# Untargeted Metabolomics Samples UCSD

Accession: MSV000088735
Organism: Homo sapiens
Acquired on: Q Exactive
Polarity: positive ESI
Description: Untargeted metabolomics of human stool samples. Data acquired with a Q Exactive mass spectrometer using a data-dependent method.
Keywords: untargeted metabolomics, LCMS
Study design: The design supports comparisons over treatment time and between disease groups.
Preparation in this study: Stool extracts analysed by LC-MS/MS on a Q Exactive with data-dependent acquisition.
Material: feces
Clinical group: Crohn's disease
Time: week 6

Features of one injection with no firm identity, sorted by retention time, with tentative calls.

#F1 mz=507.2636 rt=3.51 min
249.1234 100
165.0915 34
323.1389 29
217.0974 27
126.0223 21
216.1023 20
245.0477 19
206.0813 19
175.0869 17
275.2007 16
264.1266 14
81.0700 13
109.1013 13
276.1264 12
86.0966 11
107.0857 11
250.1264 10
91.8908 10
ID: Low-mass fragments fit 165.0915 C10H13O2+, 109.1013 C8H13+, 81.0700 C6H9+. Tentative formulas, best first: C25H39N4O5S+ 0.37; C33H35N2O3+ 0.08. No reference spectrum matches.

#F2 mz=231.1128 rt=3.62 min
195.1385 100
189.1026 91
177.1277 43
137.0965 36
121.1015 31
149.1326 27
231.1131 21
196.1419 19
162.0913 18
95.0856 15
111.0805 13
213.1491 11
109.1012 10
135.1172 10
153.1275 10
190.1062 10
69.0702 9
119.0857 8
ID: Mass differences fit C2H2O to 189.1026. Ion formula probably C13H15N2O2+.

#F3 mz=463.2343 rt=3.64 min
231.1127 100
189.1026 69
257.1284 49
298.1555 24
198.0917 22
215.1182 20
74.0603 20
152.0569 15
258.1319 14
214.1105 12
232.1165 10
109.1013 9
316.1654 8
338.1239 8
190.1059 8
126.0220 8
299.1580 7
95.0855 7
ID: Ion formula probably C26H31N4O4+.

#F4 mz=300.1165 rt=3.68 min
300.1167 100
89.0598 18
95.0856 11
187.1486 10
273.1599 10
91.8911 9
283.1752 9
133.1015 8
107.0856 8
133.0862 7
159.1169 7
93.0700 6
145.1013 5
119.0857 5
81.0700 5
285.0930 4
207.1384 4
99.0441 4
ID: Low-mass fragments fit 133.1015 C10H13+, 95.0856 C7H11+, 89.0598 C4H9O2+. Often a marker: 89.0598 (polyethylene glycol unit); isomers are possible. Formula: undetermined. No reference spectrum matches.

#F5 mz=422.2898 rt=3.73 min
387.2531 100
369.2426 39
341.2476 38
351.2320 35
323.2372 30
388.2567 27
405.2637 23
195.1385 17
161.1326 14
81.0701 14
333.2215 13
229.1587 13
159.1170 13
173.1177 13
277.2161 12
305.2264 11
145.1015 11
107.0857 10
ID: Mass differences fit NH3 to 405.2637, H2O + NH3 to 387.2531. Tentatively 3a-7,12-diketo-cholanic-acid, CC(CCC(=O)O)C1CCC2C3C(=O)CC4CC(O)CCC4(C)C3CC(=O)C12C or a related isomer (C24H36O5, [M+NH4]+). Class: Steroids and steroid derivatives.
Candidates for C24H36O5 [M+NH4]+, with the chance of each: 3a-7,12-diketo-cholanic-acid, CC(CCC(=O)O)C1CCC2C3C(=O)CC4CC(O)CCC4(C)C3CC(=O)C12C (0.33); 3alpha-Hydroxy-1,7-dioxo-5beta-cholan-24-oic Acid, CC(CCC(=O)O)C1CCC2C3C(=O)CC4CC(O)CC(=O)C4(C)C3CCC12C (0.05); CC(CCC(=O)O)C1CCC2C3CC(=O)C4CC(=O)CCC4(C)C3CC(O)C12C (0.03); other (0.59)

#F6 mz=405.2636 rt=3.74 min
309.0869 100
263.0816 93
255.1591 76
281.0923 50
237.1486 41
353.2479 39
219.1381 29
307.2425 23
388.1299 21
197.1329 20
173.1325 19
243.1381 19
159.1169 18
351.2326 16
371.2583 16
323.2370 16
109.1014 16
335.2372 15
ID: Mass differences fit 3 H2O to 351.2326. Likely formula C24H36O5 ([M+H]+, ion C24H37O5+). Class: Steroids and steroid derivatives.
Candidates for C24H36O5 [M+H]+, with the chance of each: 3alpha,11-Dihydroxy-12-oxo-5beta-chol-9(11)-en-24-oic Acid, CC(CCC(=O)O)C1CCC2C3CCC4CC(O)CCC4(C)C3=C(O)C(=O)C12C (0.09); 7beta-hydroxy-3,12-dioxo-5beta-cholan-24-oate, CC(CCC(=O)O)C1CCC2C3C(O)CC4CC(=O)CCC4(C)C3CC(=O)C12C (0.05); 2beta,3beta-Dihydroxy-6-oxo-5alpha-chol-7-en-24-oic acid, CC(CCC(=O)O)C1CCC2C3=CC(=O)C4CC(O)C(O)CC4(C)C3CCC21C (0.04); other (0.82)

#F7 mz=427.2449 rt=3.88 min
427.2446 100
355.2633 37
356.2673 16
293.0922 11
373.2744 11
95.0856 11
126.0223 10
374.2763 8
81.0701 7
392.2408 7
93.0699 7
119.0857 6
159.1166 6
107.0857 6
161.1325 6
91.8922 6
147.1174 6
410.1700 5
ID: [M+Na]+ of C24H36O5; probably 3a-7,12-diketo-cholanic-acid, CC(CCC(=O)O)C1CCC2C3C(=O)CC4CC(O)CCC4(C)C3CC(=O)C12C or a near isomer. Class: Steroids and steroid derivatives. Another ion of the same compound would help confirm this.

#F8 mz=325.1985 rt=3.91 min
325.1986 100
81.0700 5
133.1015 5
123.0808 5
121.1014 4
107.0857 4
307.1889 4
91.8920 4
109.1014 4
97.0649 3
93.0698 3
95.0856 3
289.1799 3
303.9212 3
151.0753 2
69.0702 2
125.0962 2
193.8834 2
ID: Mass differences fit H2O to 307.1889. Likely formula C16H30O5 ([M+Na]+, ion C16H30NaO5+). Another ion of the same compound would help confirm this.

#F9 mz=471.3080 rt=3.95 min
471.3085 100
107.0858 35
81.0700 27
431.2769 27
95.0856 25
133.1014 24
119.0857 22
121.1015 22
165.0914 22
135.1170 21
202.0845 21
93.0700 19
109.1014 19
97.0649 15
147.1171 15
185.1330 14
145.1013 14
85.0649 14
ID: Low-mass fragments fit 107.0858 C8H11+, 95.0856 C7H11+, 81.0700 C6H9+. Tentative formulas, best first: C22H48O8P+ 0.14. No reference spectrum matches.

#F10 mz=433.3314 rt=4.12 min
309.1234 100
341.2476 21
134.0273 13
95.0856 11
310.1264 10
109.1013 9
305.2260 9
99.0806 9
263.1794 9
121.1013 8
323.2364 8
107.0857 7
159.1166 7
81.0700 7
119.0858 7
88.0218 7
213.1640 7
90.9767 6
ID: Ion formula probably C27H45O4+. Much of the strong signal is not assigned to this ion.

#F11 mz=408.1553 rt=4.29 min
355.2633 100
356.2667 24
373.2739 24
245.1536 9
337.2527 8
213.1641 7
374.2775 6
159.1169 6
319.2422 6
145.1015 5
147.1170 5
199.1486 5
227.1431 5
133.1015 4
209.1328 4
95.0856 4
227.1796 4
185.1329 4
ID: Low-mass fragments fit 159.1169 C12H15+, 145.1015 C11H13+. Formula: undetermined. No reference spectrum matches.

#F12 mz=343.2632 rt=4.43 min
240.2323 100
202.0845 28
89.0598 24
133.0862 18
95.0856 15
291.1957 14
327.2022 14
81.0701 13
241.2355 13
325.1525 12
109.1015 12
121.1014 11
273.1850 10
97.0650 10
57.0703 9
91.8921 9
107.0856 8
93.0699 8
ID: Ion formula probably C23H35O2+. Much of the strong signal is not assigned to this ion.

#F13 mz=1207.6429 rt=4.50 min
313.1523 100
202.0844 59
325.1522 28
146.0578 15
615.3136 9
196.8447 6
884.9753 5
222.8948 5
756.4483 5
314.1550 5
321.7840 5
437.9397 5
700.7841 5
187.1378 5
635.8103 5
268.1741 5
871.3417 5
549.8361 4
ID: Ion formula probably C66H88N8NaO12+.
Candidates for C33H44N4O6 [2M+Na]+, with the chance of each: Urobilinogen, CCC1=C(C)C(Cc2[nH]c(Cc3[nH]c(CC4NC(=O)C(C)=C4CC)c(C)c3CCC(=O)O)c(CCC(=O)O)c2C)NC1=O (0.30); other (0.70)

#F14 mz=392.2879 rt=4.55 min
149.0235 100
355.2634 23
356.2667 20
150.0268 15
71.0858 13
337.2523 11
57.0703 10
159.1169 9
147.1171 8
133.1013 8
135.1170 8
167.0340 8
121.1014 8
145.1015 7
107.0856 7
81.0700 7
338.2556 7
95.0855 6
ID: Mass differences fit 2 H2O to 356.2667. The ion is C24H39O4+. The selected precursor is its M+1 isotope peak.

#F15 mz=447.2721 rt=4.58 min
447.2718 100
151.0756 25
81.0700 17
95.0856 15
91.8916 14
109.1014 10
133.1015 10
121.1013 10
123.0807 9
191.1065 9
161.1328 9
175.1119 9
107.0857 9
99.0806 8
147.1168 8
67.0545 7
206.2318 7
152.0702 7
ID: Ion formula probably C24H40NaO6+.

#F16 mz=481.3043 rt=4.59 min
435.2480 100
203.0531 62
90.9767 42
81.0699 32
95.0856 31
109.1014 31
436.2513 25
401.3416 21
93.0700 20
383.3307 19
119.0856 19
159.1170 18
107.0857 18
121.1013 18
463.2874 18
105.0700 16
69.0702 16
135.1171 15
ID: Low-mass fragments fit 109.1014 C8H13+, 95.0856 C7H11+, 81.0699 C6H9+. Formula: undetermined. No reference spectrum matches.

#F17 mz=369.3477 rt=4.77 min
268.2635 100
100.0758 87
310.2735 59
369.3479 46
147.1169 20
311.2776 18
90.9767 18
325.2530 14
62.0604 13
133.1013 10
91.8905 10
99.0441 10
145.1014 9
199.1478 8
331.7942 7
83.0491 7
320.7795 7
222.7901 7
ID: Mass differences fit C3H9N to 310.2735. The ion is C22H45N2O2+. This scan alone may not settle the call.

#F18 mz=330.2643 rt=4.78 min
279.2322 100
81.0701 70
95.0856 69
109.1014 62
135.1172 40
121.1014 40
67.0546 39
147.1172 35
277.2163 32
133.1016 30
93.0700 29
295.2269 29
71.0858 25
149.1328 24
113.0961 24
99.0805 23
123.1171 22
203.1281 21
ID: Mass differences fit H2O + NH3 to 295.2269. The ion is C18H36NO4+.

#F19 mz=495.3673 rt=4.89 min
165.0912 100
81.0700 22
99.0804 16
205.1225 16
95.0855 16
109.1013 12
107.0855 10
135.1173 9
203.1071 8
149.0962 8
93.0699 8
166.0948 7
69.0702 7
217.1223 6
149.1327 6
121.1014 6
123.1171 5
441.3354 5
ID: Likely formula C29H50O6 ([M+H]+, ion C29H51O6+). Class: Prenol lipids.

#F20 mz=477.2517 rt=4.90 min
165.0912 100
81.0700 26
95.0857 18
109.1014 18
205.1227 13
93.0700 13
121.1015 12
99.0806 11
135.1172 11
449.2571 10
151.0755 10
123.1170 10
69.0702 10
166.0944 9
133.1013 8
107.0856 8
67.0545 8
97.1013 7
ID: Mass differences fit CO to 449.2571. Low-mass fragments fit 109.1014 C8H13+, 95.0857 C7H11+, 81.0700 C6H9+. Tentative formulas, best first: C26H38ClN2O4+ 0.28; C25H38N2O5P+ 0.22. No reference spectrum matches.

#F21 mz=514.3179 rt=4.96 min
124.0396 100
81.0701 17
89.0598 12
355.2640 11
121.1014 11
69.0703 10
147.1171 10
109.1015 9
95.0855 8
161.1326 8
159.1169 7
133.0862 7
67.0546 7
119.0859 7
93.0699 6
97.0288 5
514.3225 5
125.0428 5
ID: Low-mass fragments fit 124.0396 C6H6NO2+, 89.0598 C4H9O2+, 81.0701 C6H9+. Tentative formulas, best first: C30H44NO6+ 0.31. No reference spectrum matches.

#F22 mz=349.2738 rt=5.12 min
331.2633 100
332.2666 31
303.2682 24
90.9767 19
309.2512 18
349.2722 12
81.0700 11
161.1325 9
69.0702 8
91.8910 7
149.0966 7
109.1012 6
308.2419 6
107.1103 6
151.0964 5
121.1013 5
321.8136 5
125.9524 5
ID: Mass differences fit H2O to 331.2633, CH2O2 to 303.2682. Likely formula C22H36O3 ([M+H]+, ion C22H37O3+).

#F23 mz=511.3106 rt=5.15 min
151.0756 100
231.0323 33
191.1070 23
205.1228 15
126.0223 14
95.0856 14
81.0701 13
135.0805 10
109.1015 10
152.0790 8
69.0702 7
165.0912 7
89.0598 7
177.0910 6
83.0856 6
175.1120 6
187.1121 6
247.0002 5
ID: Low-mass fragments fit 151.0756 C9H11O2+, 95.0856 C7H11+, 81.0701 C6H9+. Formula: undetermined. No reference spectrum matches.

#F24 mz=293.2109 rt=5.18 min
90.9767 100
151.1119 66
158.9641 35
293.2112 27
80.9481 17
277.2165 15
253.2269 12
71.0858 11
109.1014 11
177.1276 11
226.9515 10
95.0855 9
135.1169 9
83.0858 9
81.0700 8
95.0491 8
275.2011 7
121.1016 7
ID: The ion is C18H29O3+. This scan alone may not settle the call. Much of the strong signal is not assigned to this ion.

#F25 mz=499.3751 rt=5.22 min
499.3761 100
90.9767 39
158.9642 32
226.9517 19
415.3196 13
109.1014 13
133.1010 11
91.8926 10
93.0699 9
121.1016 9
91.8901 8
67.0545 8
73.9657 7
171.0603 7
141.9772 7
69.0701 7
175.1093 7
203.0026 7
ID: Ion formula probably C30H52NaO4+. This scan alone may not settle the call.
